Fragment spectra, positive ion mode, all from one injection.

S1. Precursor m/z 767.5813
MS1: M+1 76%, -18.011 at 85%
57.0341 5 C3H5O+
59.0498 45 C3H7O+
73.0290 13 C3H5O2+
73.0655 4 C4H9O+
81.0703 7 C6H9+
87.0442 15 C4H7O2+
89.0599 39
95.0856 6 C7H11+
101.0598 15 C5H9O2+
107.0855 5 C8H11+
110.0364 11 C6H6O2+•
117.0911 10 C6H13O2+
121.1012 4 C9H13+
133.0860 16
133.1010 4
135.1169 7 C10H15+
147.1171 7 C11H15+
149.0235 10 C8H5O3+
149.1325 7 C11H17+
161.1325 8 C12H17+
175.1484 5 C13H19+
177.1122 5
184.0449 5
189.1637 5 C14H21+
193.0500 13 C10H9O4+
195.1372 4 C12H19O2+
201.1639 5 C15H21+
206.0575 10 C11H10O4+•
215.1804 5 C16H23+
302.0796 7
339.2690 5 C24H35O+
357.2791 100 C24H37O2+
358.2832 12
Call: Tentatively CC(CCC(=O)OC1CCC2(C)C(C1)CC(O)C1C2CCC2(C)C(C(C)CCC(=O)O)CCC12)C1CCC2C3C(O)CC4CC(O)CCC4(C)C3CCC12C or a related isomer (C48H78O7, [M+H]+). Class: Steroids and steroid derivatives. Confidence 0.51. Observed at 13.0 min. Energy setting: 30.

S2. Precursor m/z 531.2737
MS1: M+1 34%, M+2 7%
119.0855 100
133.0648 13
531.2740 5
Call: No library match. Tentative formulas, best first: C33H39O6+, score 0.66; C25H43N2O8S+, score 0.30. Under C33H39O6+: assigned ions: 133.0648 C9H9O+, 119.0855 C9H11+. Observed at 12.7 min. Energy setting: 30.

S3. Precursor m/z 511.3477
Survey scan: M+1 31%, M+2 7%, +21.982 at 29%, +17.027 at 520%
57.0342 7 C3H5O+
59.0498 100 C3H7O+
87.0443 45 C4H7O2+
115.0754 4 C6H11O2+
117.0912 32 C6H13O2+
175.1332 13 C9H19O3+
Call: Likely formula C25H50O10 ([M+H]+, ion C25H51O10+). Confidence 0.88. Observed at 12.7 min. Energy setting: 30.

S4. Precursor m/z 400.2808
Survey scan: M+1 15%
57.0706 4 C4H9+
74.0245 5 C2H4NO2+
85.0284 5 C4H5O2+
87.0555 25 C3H7N2O+
116.0345 5 C4H6NO3+
133.0609 100 C4H9N2O3+
173.0562 6 C6H9N2O4+
211.2060 5 C14H27O+ (C6H11N3O4 lost)
268.2278 6 C16H30NO2+ (C4H8N2O3 lost)
400.2793 4 C20H38N3O5+ (precursor)
Call: Tentatively CCCCCCCCCCCCCC(=O)NCC(=O)NC(CC(N)=O)C(=O)O or a related isomer (C20H37N3O5, [M+H]+). Class: Carboxylic acids and derivatives. Confidence 0.69. Observed at 12.9 min. Energy setting: 30.
Structure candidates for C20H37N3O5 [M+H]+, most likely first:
  CCCCCCCCCCCCCC(=O)NCC(=O)NC(CC(N)=O)C(=O)O: 69%
  not listed: 31%

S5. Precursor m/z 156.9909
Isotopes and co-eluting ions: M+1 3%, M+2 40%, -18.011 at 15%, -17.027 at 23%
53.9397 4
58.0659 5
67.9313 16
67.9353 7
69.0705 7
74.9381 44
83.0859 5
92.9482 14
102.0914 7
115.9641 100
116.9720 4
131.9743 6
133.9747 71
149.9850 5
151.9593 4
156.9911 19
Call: Reads as inorganic or metal-containing ion. Confidence 0.80. Observed at 12.9 min. Energy setting: 30.

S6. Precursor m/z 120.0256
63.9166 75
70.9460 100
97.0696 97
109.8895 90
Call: Reads as inorganic or metal-containing ion. Confidence 0.65. Observed at 13.0 min. Energy setting: 30.

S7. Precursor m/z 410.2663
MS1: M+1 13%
55.0550 4 C4H7+
59.0498 16 C3H7O+
67.0549 5 C5H7+
69.0705 8 C5H9+
71.0862 4 C5H11+
81.0701 6 C6H9+
83.0860 9 C6H11+
84.0811 100 C5H10N+
89.0601 8 C4H9O2+
95.0858 8 C7H11+
97.1016 4 C7H13+
101.0600 18 C5H9O2+
129.1023 27
130.0865 22 C6H12NO2+
147.1133 10
155.0105 6 C3H8O5P+
195.1231 10
238.2534 75 C16H32N+ (C3H9O6P lost)
239.2558 5
256.2639 31 C16H34NO+ (C3H7O5P lost)
336.2322 8
392.2556 18 C19H39NO5P+ (H2O lost)
410.2678 76 C19H41NO6P+ (precursor)
Call: Likely the lipid LPE O-14:1 (C19H40NO6P, [M+H]+). Confidence 0.87. Observed at 12.9 min. Energy setting: 30.

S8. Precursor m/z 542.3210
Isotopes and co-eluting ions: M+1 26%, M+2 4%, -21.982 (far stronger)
59.0498 11 C3H7O+
86.0967 17 C5H12N+
104.1071 100 C5H14NO+
146.9820 18 C2H5NaO4P+
199.1695 28 C12H23O2+
200.1645 25 C11H22NO2+
337.2742 4 C21H37O3+
483.2488 40 C23H41NaO7P+ (C3H9N lost)
484.2517 5
542.3220 60 C26H50NNaO7P+ (precursor)
Call: Likely formula C26H50NO7P ([M+Na]+, ion C26H50NNaO7P+). Class: Glycerophospholipids. Confidence 0.94. Observed at 13.1 min. Energy setting: 30.

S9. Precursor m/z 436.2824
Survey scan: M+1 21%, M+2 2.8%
55.0549 4 C4H7+
56.0503 5 C3H6N+
57.0705 2 C4H9+
58.0658 4 C3H8N+
62.0606 2 C2H8NO+
67.0548 10 C5H7+
69.0705 7 C5H9+
74.0606 2 C3H8NO+
79.0547 3 C6H7+
81.0702 13 C6H9+
82.0654 4 C5H8N+
83.0858 7 C6H11+
84.0810 6 C5H10N+
93.0701 3 C7H9+
95.0856 16 C7H11+
97.1013 4 C7H13+
98.0964 2 C6H12N+
98.9842 7 H4O4P+
109.1013 9 C8H13+
110.0965 4 C7H12N+
121.1013 2 C9H13+
123.1169 3 C9H15+
142.0270 3 C2H9NO4P+
155.0103 5 C3H8O5P+
173.0211 4 C3H10O6P+
198.0526 2 C5H13NO5P+
264.2688 45 C18H34N+ (C3H9O6P lost)
265.2729 4
282.2793 35 C18H36NO+ (C3H7O5P lost)
283.2831 2
362.2446 5 C18H37NO4P+ (C3H6O2 lost)
418.2722 19 C21H41NO5P+ (H2O lost)
419.2752 2
436.2827 100 C21H43NO6P+ (precursor)
Call: Likely the lipid LPE O-16:2 (C21H42NO6P, [M+H]+). Confidence 0.75. Observed at 13.1 min. Energy setting: 30.

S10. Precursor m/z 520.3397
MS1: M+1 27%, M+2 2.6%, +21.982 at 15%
86.0966 13 C5H12N+
124.9999 6 C2H6O4P+
184.0734 100 C5H15NO4P+
520.3398 14 C26H51NO7P+ (precursor)
Call: Likely the lipid LPC 18:2 (C26H50NO7P, [M+H]+). Confidence 0.84. Observed at 13.0 min. Energy setting: 30.

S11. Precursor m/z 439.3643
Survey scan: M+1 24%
55.0549 1 C4H7+
57.0706 1 C4H9+
59.0498 11 C3H7O+
60.0563 4
62.0607 2 C2H8NO+
67.0550 2 C5H7+
69.0705 3 C5H9+
70.0657 23 C4H8N+
71.0497 2 C4H7O+
72.0813 2 C4H10N+
81.0703 3 C6H9+
83.0859 3 C6H11+
87.0443 2 C4H7O2+
93.0701 1 C7H9+
95.0856 3 C7H11+
97.0762 1 C5H9N2+
97.1011 2 C7H13+
101.0600 3 C5H9O2+
107.0855 1 C8H11+
109.1013 2 C8H13+
112.0871 10 C5H10N3+
113.0709 2 C5H9N2O+
114.1030 2 C5H12N3+
115.0868 7 C5H11N2O+
116.0707 15 C5H10NO2+
117.0912 3 C6H13O2+
121.1012 2 C9H13+
130.0976 2 C5H12N3O+
135.1166 2 C10H15+
158.0927 22 C6H12N3O2+
175.1193 12 C6H15N4O2+
299.2587 5 C18H35O3+ (C6H12N4 lost)
379.3329 1 C23H43N2O2+ (CH4N2O lost)
380.3156 6 C23H42NO3+ (CH5N3 lost)
422.3380 5 C24H44N3O3+ (NH3 lost)
439.3649 100 C24H47N4O3+ (precursor)
Call: A weak lead: FA 18:1 amide of arginine, C24H46N4O3, [M+H]+. Confidence 0.52. Observed at 12.9 min. Energy setting: 30.

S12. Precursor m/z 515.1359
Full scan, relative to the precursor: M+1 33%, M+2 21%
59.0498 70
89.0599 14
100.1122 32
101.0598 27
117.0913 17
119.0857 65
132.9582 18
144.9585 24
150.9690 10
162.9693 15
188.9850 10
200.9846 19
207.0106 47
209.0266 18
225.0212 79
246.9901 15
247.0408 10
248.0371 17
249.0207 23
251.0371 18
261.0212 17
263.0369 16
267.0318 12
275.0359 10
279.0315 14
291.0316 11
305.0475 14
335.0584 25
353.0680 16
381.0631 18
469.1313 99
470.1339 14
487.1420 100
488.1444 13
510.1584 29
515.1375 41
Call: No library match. Tentative formulas, best first: C18H31N2O11S2+, score 0.25. Neutral losses: CO to 487.1420, CH2O2 to 469.1313. Small ions: 119.0857 C9H11+, 117.0913 C6H13O2+, 101.0598 C5H9O2+, 100.1122 C6H14N+, 89.0599 C4H9O2+. Observed at 12.8 min. Energy setting: 30.

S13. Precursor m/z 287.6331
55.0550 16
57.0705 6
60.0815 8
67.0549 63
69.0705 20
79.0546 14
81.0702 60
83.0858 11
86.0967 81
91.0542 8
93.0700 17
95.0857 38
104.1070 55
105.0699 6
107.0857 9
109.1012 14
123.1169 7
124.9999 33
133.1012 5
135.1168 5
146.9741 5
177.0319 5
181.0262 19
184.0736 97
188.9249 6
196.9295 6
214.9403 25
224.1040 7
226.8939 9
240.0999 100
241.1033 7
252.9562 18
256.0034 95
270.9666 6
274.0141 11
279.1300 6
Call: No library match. Formula: undetermined. Small ions: 86.0967 C5H12N+, 83.0858 C6H11+, 81.0702 C6H9+, 79.0546 C6H7+, 69.0705 C5H9+. Observed at 13.1 min. Energy setting: 30.

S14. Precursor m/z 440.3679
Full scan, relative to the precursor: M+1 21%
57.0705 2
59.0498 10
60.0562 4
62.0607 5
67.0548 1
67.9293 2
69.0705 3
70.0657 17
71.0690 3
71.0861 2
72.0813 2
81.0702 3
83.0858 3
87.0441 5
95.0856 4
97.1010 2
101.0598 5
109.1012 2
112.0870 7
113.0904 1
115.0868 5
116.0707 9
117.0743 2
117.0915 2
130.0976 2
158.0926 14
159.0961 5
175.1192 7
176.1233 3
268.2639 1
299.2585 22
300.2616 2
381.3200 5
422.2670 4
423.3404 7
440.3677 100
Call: A weak lead: FA 18:1 amide of arginine, C24H46N4O3, [M+H]+. What was isolated is the M+1 isotope of that ion. Confidence 0.67. Observed at 12.9 min. Energy setting: 30.

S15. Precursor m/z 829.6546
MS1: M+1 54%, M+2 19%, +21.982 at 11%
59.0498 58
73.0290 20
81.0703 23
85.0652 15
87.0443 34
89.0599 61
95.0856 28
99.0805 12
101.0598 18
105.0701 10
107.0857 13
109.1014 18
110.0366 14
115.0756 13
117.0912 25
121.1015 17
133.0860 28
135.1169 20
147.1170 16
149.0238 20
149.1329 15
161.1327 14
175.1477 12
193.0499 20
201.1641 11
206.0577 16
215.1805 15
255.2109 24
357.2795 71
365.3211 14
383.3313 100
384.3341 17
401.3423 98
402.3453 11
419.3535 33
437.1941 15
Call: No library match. Formula: undetermined. Small ions: 161.1327 C12H17+, 149.1329 C11H17+, 147.1170 C11H15+, 135.1169 C10H15+, 121.1015 C9H13+, 117.0912 C6H13O2+, 115.0756 C6H11O2+, 109.1014 C8H13+, 107.0857 C8H11+, 105.0701 C8H9+, 101.0598 C5H9O2+, 99.0805 C6H11O+, 95.0856 C7H11+, 89.0599 C4H9O2+, 87.0443 C4H7O2+, 85.0652 C5H9O+, 81.0703 C6H9+, 73.0290 C3H5O2+. Possible markers: 89.0599 (polyethylene glycol unit). Observed at 13.0 min. Energy setting: 30.

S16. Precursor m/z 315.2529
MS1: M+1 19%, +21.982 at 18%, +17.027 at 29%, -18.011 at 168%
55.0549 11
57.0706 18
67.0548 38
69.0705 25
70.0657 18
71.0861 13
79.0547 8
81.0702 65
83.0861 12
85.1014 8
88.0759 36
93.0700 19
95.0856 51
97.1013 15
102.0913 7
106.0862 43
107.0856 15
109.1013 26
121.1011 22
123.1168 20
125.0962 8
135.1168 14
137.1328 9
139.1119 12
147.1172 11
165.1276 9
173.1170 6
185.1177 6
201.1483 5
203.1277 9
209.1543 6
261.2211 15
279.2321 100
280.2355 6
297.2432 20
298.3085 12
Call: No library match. Formula: undetermined. Neutral losses: H2O to 297.2432, 2 H2O to 279.2321, 3 H2O to 261.2211. Small ions: 173.1170 C9H17O3+, 139.1119 C9H15O+, 137.1328 C10H17+, 125.0962 C8H13O+, 123.1168 C9H15+, 109.1013 C8H13+, 107.0856 C8H11+, 106.0862 C4H12NO2+, 102.0913 C5H12NO+, 97.1013 C7H13+, 95.0856 C7H11+, 93.0700 C7H9+, 88.0759 C4H10NO+, 85.1014 C6H13+, 83.0861 C6H11+, 81.0702 C6H9+, 79.0547 C6H7+, 71.0861 C5H11+, 70.0657 C4H8N+, 69.0705 C5H9+, 67.0548 C5H7+. Possible markers: 70.0657 (proline immonium). Observed at 12.8 min. Energy setting: 30.

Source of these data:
Acquired on: Thermo Scientific Q Exactive Plus
